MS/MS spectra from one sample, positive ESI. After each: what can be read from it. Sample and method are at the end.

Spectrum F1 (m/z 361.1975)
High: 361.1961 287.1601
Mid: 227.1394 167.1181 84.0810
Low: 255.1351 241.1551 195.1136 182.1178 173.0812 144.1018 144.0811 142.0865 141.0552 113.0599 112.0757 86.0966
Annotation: Ion formula probably C16H29N2O7+. tR 3.1 min.
Fragment ions: m/z 361.1961 C16H29N2O7+ precursor | m/z 287.1601 C13H23N2O5+ loss of C3H6O2 | m/z 255.1351 C12H19N2O4+ loss of C4H10O3 | m/z 241.1551 C12H21N2O3+ loss of C4H8O4 | m/z 227.1394 C11H19N2O3+ loss of C5H10O4 | m/z 195.1136 C10H15N2O2+ loss of C6H14O5 | m/z 182.1178 C10H16NO2+ loss of C6H13NO5 | m/z 173.0812 C8H13O4+ loss of C8H16N2O3 | m/z 167.1181 C9H15N2O+ loss of C7H14O6 | m/z 144.1018 C7H14NO2+ | m/z 144.0811 C10H10N+ | m/z 142.0865 C7H12NO2+ | m/z 141.0552 C7H9O3+ | m/z 113.0599 C6H9O2+ | m/z 112.0757 C6H10NO+ | m/z 86.0966 C5H12N+ | m/z 84.0810 C5H10N+

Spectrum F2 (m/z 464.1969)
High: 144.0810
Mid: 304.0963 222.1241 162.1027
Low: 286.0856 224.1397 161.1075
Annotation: Formula candidates: C21H30N5O5S+, score 0.59. The first would be C21H29N5O5S as [M+H]+. Under C21H30N5O5S+: fragments: 286.0856 C11H16N3O4S+, 224.1397 C11H18N3O2+, 222.1241 C11H16N3O2+, 162.1027 C9H12N3+, 161.1075 C10H13N2+, 144.0810 C10H10N+. tR 3.0 min.

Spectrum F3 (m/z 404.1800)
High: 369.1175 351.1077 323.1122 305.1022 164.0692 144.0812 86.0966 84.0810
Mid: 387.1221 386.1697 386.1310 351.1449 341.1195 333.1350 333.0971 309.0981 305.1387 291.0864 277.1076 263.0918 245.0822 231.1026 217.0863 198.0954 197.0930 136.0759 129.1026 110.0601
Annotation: Neutral losses: H2O to 386.1697. Fragments with one fitting formula: 144.0812 C10H10N+, 136.0759 C8H10NO+, 129.1026 C6H13N2O+, 110.0601 C6H8NO+, 86.0966 C5H12N+, 84.0810 C5H10N+. Often a marker: 136.0759 (tyrosine immonium), 86.0966 (leucine or isoleucine immonium), 84.0810 (lysine or pipecolate immonium); isomers are possible. tR 3.1 min.

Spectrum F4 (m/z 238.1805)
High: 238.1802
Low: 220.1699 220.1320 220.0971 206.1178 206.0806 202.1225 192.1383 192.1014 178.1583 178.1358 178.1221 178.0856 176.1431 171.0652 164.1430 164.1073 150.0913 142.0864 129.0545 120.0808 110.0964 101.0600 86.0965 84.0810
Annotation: The ion is C14H24NO2+. This ion alone may not settle the call. tR 3.0 min.

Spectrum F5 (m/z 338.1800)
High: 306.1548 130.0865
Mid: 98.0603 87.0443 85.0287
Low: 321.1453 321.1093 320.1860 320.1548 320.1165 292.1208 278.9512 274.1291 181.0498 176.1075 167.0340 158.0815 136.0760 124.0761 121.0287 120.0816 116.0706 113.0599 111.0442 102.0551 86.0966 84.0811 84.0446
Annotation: Neutral losses: CH4O to 306.1548. Fragments with one fitting formula: 136.0760 C8H10NO+, 130.0865 C6H12NO2+, 116.0706 C5H10NO2+, 113.0599 C6H9O2+, 111.0442 C6H7O2+, 102.0551 C4H8NO2+, 98.0603 C5H8NO+, 87.0443 C4H7O2+, 86.0966 C5H12N+, 85.0287 C4H5O2+, 84.0811 C5H10N+, 84.0446 C4H6NO+. tR 2.7 min.

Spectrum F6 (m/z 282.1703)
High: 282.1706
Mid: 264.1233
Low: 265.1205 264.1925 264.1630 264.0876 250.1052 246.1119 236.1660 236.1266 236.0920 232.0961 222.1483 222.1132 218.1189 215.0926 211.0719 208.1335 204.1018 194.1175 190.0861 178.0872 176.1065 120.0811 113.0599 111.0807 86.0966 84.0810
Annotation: Ion formula probably C15H24NO4+. tR 3.1 min.

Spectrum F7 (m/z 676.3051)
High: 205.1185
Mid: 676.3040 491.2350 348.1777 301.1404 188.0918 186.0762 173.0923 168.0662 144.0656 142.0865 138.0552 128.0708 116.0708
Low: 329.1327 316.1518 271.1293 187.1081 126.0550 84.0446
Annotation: Fragments with one fitting formula: 173.0923 C7H13N2O3+, 168.0662 C8H10NO3+, 144.0656 C6H10NO3+, 142.0865 C7H12NO2+, 138.0552 C7H8NO2+, 128.0708 C6H10NO2+, 126.0550 C6H8NO2+, 116.0708 C5H10NO2+, 84.0446 C4H6NO+. tR 3.1 min.

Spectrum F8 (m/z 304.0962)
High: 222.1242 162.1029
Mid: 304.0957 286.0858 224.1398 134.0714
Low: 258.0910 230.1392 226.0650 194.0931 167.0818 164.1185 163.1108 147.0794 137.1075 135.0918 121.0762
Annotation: Ion formula probably C11H18N3O5S+. tR 3.0 min.
Fragment ions: m/z 304.0957 C11H18N3O5S+ precursor | m/z 286.0858 C11H16N3O4S+ loss of H2O | m/z 258.0910 C10H16N3O3S+ loss of CH2O2 | m/z 226.0650 C9H12N3O2S+ loss of C2H6O3 | m/z 224.1398 C11H18N3O2+ loss of SO3 | m/z 222.1242 C11H16N3O2+ loss of H2O3S | m/z 194.0931 C9H12N3O2+ loss of C2H6O3S | m/z 167.0818 C8H11N2O2+ loss of C3H7NO3S | m/z 164.1185 C9H14N3+ loss of C2H4O5S | m/z 162.1029 C9H12N3+ loss of C2H6O5S | m/z 137.1075 C8H13N2+ loss of C3H5NO5S | m/z 135.0918 C8H11N2+ loss of C3H7NO5S | m/z 134.0714 C7H8N3+ loss of C4H10O5S | m/z 121.0762 C7H9N2+ loss of C4H9NO5S

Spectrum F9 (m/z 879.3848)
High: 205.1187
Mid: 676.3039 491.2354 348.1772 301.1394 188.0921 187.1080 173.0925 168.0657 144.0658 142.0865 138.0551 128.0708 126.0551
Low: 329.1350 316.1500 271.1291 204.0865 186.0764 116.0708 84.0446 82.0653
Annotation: Neutral losses: C8H13NO5 to 676.3039. Fragments with one fitting formula: 173.0925 C7H13N2O3+, 168.0657 C8H10NO3+, 144.0658 C6H10NO3+, 142.0865 C7H12NO2+, 138.0551 C7H8NO2+, 128.0708 C6H10NO2+, 126.0551 C6H8NO2+, 116.0708 C5H10NO2+, 84.0446 C4H6NO+. tR 3.1 min.

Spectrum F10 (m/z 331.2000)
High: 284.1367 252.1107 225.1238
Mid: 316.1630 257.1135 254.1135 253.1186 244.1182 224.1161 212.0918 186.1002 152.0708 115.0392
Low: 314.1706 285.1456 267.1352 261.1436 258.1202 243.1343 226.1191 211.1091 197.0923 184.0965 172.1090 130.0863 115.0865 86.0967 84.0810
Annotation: Fragments with one fitting formula: 152.0708 C8H10NO2+, 130.0863 C6H12NO2+, 115.0865 C5H11N2O+, 115.0392 C5H7O3+, 86.0967 C5H12N+, 84.0810 C5H10N+. tR 2.7 min.

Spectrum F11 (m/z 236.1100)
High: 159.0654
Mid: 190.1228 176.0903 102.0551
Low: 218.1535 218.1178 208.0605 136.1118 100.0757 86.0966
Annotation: Fragments with one fitting formula: 100.0757 C5H10NO+, 86.0966 C5H12N+. tR 2.7 min.

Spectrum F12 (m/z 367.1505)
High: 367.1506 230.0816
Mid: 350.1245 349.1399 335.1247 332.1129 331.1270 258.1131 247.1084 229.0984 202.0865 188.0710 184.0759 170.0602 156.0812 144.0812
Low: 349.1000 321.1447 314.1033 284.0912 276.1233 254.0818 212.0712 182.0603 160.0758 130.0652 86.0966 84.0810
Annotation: Tentatively Tryptophan 2-C-mannoside, NC(Cc1c(C2OC(CO)C(O)C(O)C2O)[nH]c2ccccc12)C(=O)O (C17H22N2O7, [M+H]+). tR 2.8 min.
Fragment ions: m/z 367.1506 C17H23N2O7+ precursor | m/z 350.1245 C17H20NO7+ loss of NH3 | m/z 349.1399 C17H21N2O6+ loss of H2O | m/z 335.1247 C16H19N2O6+ loss of CH4O | m/z 332.1129 C17H18NO6+ loss of H2O + NH3 | m/z 321.1447 C16H21N2O5+ loss of CH2O2 | m/z 314.1033 C17H16NO5+ loss of 2 H2O + NH3 | m/z 284.0912 C16H14NO4+ loss of CH9NO3 | m/z 276.1233 C15H18NO4+ loss of C2H5NO3 | m/z 258.1131 C15H16NO3+ loss of C2H7NO4 | m/z 254.0818 C15H12NO3+ loss of C2H11NO4 | m/z 247.1084 C13H15N2O3+ loss of C4H8O4 | m/z 230.0816 C13H12NO3+ loss of C4H11NO4 | m/z 229.0984 C13H13N2O2+ loss of C4H10O5 | m/z 202.0865 C12H12NO2+ loss of C5H11NO5 | m/z 188.0710 C11H10NO2+ loss of C6H13NO5 | m/z 184.0759 C12H10NO+ loss of C5H13NO6 | m/z 182.0603 C12H8NO+ loss of C5H15NO6 | m/z 170.0602 C11H8NO+ loss of C6H15NO6 | m/z 160.0758 C10H10NO+ | m/z 156.0812 C11H10N+ | m/z 144.0812 C10H10N+ | m/z 130.0652 C9H8N+ | m/z 86.0966 C5H12N+ | m/z 84.0810 C5H10N+
Candidates for C17H22N2O7 [M+H]+, with the chance of each: 57% Tryptophan 2-C-mannoside, NC(Cc1c(C2OC(CO)C(O)C(O)C2O)[nH]c2ccccc12)C(=O)O | 10% O=C(O)C1Cc2c([nH]c3ccccc23)C(C(O)C(O)C(O)C(O)CO)N1 | 6% 1-beta-D-Glucopyranosyl-L-tryptophan, NC(Cc1cn(C2OC(CO)C(O)C(O)C2O)c2ccccc12)C(=O)O | 27% not listed

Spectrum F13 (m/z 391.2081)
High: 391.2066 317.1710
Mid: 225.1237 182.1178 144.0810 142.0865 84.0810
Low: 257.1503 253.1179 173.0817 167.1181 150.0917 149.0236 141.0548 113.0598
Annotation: Ion formula probably C17H31N2O8+. This ion alone may not settle the call. tR 3.0 min.
Fragment ions: m/z 391.2066 C17H31N2O8+ precursor | m/z 317.1710 C14H25N2O6+ loss of C3H6O2 | m/z 257.1503 C12H21N2O4+ loss of C5H10O4 | m/z 225.1237 C11H17N2O3+ loss of C6H14O5 | m/z 182.1178 C10H16NO2+ | m/z 173.0817 C8H13O4+ | m/z 167.1181 C9H15N2O+ | m/z 150.0917 C9H12NO+ | m/z 149.0236 C8H5O3+ | m/z 144.0810 C10H10N+ | m/z 142.0865 C7H12NO2+ | m/z 141.0548 C7H9O3+ | m/z 113.0598 C6H9O2+ | m/z 84.0810 C5H10N+

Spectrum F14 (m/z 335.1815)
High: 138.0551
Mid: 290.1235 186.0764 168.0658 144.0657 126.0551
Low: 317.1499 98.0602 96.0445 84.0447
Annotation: Ion formula probably C14H27N2O7+. Class: Organooxygen compounds. tR 2.6 min.
Fragment ions: m/z 290.1235 C12H20NO7+ loss of C2H7N | m/z 186.0764 C8H12NO4+ loss of C6H15NO3 | m/z 168.0658 C8H10NO3+ loss of C6H17NO4 | m/z 144.0657 C6H10NO3+ loss of C8H17NO4 | m/z 138.0551 C7H8NO2+ loss of C7H19NO5 | m/z 126.0551 C6H8NO2+ | m/z 98.0602 C5H8NO+ | m/z 96.0445 C5H6NO+ | m/z 84.0447 C4H6NO+

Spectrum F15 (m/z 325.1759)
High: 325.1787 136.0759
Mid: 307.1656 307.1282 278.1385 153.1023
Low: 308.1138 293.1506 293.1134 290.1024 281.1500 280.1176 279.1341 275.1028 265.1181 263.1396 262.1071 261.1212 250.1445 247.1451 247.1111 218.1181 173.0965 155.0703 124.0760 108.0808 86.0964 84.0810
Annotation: Neutral losses: H2O to 307.1656, CH4O to 293.1506, C2H7N to 280.1176, C2H6O to 279.1341. Fragments with one fitting formula: 155.0703 C8H11O3+, 153.1023 C8H13N2O+, 136.0759 C8H10NO+, 124.0760 C7H10NO+, 108.0808 C7H10N+, 86.0964 C5H12N+, 84.0810 C5H10N+. Often a marker: 136.0759 (tyrosine immonium); isomers are possible. tR 3.1 min.

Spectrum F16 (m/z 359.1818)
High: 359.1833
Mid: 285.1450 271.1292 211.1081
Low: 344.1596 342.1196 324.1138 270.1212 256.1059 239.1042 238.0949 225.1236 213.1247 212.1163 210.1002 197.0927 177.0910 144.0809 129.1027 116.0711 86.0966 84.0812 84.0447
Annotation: C16H27N2O7+; most likely C16H26N2O7 as [M+H]+. No structure assigned. tR 2.9 min.
Fragment ions: m/z 359.1833 C16H27N2O7+ precursor | m/z 285.1450 C13H21N2O5+ loss of C3H6O2 | m/z 271.1292 C12H19N2O5+ loss of C4H8O2 | m/z 270.1212 C12H18N2O5+• | m/z 256.1059 C11H16N2O5+• | m/z 238.0949 C11H14N2O4+• | m/z 225.1236 C11H17N2O3+ loss of C5H10O4 | m/z 213.1247 C10H17N2O3+ loss of C6H10O4 | m/z 212.1163 C10H16N2O3+• | m/z 211.1081 C10H15N2O3+ loss of C6H12O4 | m/z 210.1002 C10H14N2O3+• | m/z 197.0927 C9H13N2O3+ loss of C7H14O4 | m/z 177.0910 C11H13O2+ loss of C5H14N2O5 | m/z 144.0809 C10H10N+ | m/z 129.1027 C6H13N2O+ | m/z 116.0711 C5H10NO2+ | m/z 86.0966 C5H12N+ | m/z 84.0812 C5H10N+ | m/z 84.0447 C4H6NO+

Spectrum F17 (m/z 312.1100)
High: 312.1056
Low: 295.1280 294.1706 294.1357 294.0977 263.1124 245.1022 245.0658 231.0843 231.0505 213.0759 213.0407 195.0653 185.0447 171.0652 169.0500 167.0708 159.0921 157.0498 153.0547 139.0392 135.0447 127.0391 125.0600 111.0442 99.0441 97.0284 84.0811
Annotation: Fragments with one fitting formula: 169.0500 C8H9O4+, 167.0708 C9H11O3+, 159.0921 C10H11N2+, 157.0498 C7H9O4+, 153.0547 C8H9O3+, 139.0392 C7H7O3+, 127.0391 C6H7O3+, 125.0600 C7H9O2+, 111.0442 C6H7O2+, 99.0441 C5H7O2+, 97.0284 C5H5O2+, 84.0811 C5H10N+. Often a marker: 159.0921 (tryptophan immonium), 84.0811 (lysine or pipecolate immonium); isomers are possible. tR 2.6 min.

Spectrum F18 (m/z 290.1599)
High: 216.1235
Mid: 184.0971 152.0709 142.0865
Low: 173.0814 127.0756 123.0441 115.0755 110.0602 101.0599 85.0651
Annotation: Ion formula probably C13H24NO6+. tR 2.9 min.
Fragment ions: m/z 216.1235 C10H18NO4+ loss of C3H6O2 | m/z 184.0971 C9H14NO3+ loss of C4H10O3 | m/z 173.0814 C8H13O4+ loss of C5H11NO2 | m/z 152.0709 C8H10NO2+ loss of C5H14O4 | m/z 142.0865 C7H12NO2+ loss of C6H12O4 | m/z 127.0756 C7H11O2+ loss of C6H13NO4 | m/z 123.0441 C7H7O2+ loss of C6H17NO4 | m/z 115.0755 C6H11O2+ loss of C7H13NO4 | m/z 110.0602 C6H8NO+ loss of C7H16O5 | m/z 101.0599 C5H9O2+ loss of C8H15NO4 | m/z 85.0651 C5H9O+

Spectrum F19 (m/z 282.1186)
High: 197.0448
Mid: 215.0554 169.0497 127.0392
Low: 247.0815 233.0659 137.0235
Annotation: C10H20NO8+; most likely C10H16O8 as [M+NH4]+. No structure assigned. tR 2.6 min.
Fragment ions: m/z 247.0815 C10H15O7+ loss of H2O + NH3 | m/z 233.0659 C9H13O7+ loss of CH7NO | m/z 215.0554 C9H11O6+ loss of CH9NO2 | m/z 197.0448 C9H9O5+ loss of CH11NO3 | m/z 169.0497 C8H9O4+ loss of C2H11NO4 | m/z 137.0235 C7H5O3+ loss of C3H15NO5 | m/z 127.0392 C6H7O3+ loss of C4H13NO5

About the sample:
Source given for the study: environmental samples
Acquired on: Q Exactive
Setting: coral reef, Moorea
Extract: solid-phase extraction (PPL)
Material: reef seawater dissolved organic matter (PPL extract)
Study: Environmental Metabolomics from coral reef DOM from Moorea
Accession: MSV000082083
